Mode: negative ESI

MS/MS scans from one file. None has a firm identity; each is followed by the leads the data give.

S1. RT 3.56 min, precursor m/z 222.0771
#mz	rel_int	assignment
92.051	100	C6H6N-
222.077	38	C11H12NO4- (precursor)
136.040	8	C7H6NO2-
Result: Likely formula C11H13NO4 ([M-H]-, ion C11H12NO4-).

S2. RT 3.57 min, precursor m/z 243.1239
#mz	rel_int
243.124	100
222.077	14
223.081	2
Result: Composition C12H19O5-; not identified further. This scan alone may not settle the call.

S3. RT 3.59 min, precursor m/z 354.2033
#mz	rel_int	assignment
354.204	100	C17H28N3O5- (precursor)
130.087	25	C6H12NO2-
223.109	16	C11H15N2O3-
Result: Best ion formula, uncertain: C17H28N3O5-.

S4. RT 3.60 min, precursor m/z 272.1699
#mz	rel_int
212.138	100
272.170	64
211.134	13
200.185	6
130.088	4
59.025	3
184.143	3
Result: Composition C13H23N2O4-; not identified further. The selected precursor is its M+1 isotope peak.

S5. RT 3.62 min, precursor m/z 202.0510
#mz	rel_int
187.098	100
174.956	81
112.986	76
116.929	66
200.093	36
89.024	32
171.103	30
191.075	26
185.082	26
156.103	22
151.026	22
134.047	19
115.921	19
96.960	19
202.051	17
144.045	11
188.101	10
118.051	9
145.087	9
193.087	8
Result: No annotation.

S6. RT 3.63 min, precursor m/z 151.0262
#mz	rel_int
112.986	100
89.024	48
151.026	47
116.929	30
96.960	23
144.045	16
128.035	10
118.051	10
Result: Fragments with one fitting formula: 128.035 C5H6NO3-, 89.024 C3H5O3-. Often a marker: 89.024 (lactate); isomers are possible.

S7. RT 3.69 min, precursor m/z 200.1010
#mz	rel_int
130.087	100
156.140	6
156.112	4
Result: Composition C10H15O4-; not identified further. The selected precursor is its M+1 isotope peak.

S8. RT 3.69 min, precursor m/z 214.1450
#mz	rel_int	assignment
214.145	100	C11H20NO3- (precursor)
197.119	24	C11H17O3-
153.129	19	C10H17O-
Result: Likely formula C11H21NO3 ([M-H]-, ion C11H20NO3-). Likely class: Fatty Acyls.
Ranked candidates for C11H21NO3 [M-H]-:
- 11-amino-11-oxoundecanoic acid, NC(=O)CCCCCCCCCC(=O)O (in silico): 0.15
- not listed: 0.85

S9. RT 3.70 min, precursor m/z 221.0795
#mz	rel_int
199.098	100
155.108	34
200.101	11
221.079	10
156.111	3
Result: Composition C10H14NaO4-; not identified further. This ion alone may not settle the call. Much of the strong signal is not assigned to this ion.

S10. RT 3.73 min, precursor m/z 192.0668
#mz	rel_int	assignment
192.067	100	C10H10NO3- (precursor)
136.041	52	C7H6NO2-
164.072	3	C9H10NO2-
148.077	3	C9H10NO-
Result: Likely formula C10H11NO3 ([M-H]-, ion C10H10NO3-).

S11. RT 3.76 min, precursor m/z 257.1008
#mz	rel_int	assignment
171.103	100	C9H15O3-
239.090	51	C10H16NaO5-
193.085	40	C9H14NaO3-
Result: Likely formula C9H18O4 ([M-H+HCOONa]-, ion C10H18NaO6-). This ion alone may not settle the call.

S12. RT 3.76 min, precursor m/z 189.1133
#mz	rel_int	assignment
171.103	100	C9H15O3-
189.113	13	C9H17O4- (precursor)
172.106	10
Result: Likely formula C9H18O4 ([M-H]-, ion C9H17O4-).

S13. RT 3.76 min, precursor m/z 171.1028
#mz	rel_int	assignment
171.103	100	C9H15O3- (precursor)
109.066	90	C7H9O-
127.076	86	C7H11O2-
Result: Composition C9H15O3-; not identified further.

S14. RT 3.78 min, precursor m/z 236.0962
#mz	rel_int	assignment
79.957	100
236.096	75	C9H18NO4S- (precursor)
172.135	10	C9H18NO2-
Result: Likely formula C9H19NO4S ([M-H]-, ion C9H18NO4S-).
Ranked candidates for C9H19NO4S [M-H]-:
- (dibutylamino)-oxomethanesulfonic acid, CCCCN(CCCC)C(=O)S(=O)(=O)O: 0.11
- not listed: 0.89

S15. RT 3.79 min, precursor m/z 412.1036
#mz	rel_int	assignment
412.104	100	C21H18NO8- (precursor)
123.045	10	C7H7O2-
288.051	10	C14H10NO6-
Result: Best ion formula, uncertain: C21H18NO8-.

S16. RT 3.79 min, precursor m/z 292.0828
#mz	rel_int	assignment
204.067	100	C11H10NO3-
189.043	41	C10H7NO3-•
220.098	11	C12H14NO3-
292.083	9	C14H14NO6- (precursor)
230.083	7	C13H12NO3-
Result: Likely formula C14H15NO6 ([M-H]-, ion C14H14NO6-).

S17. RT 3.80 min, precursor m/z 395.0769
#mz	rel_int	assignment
351.088	100	C20H15O6-
257.046	78	C14H9O5-
323.093	46	C19H15O5-
Result: Likely formula C21H16O8 ([M-H]-, ion C21H15O8-).
Ranked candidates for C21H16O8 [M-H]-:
- CC1=CC(=O)C2(O)C(=O)C3=C(O)C(=O)C4=C(Oc5c(O)cc(C)cc5O4)C3(C)C12: 0.10
- CC1=CC(=O)C2(O)C(=O)C3=C(O)C(=O)C4=C(Oc5cc(C)cc(O)c5O4)C3(C)C12: 0.07
- not listed: 0.83

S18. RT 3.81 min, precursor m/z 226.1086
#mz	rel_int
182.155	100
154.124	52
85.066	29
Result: Best ion formula, uncertain: C11H16NO4-. Much of the strong signal is not assigned to this ion.

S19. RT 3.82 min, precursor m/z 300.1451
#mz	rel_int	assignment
84.045	100	C4H6NO-
171.103	81	C9H15O3-
300.144	43	C14H22NO6- (precursor)
Result: Composition C14H22NO6-; not identified further.
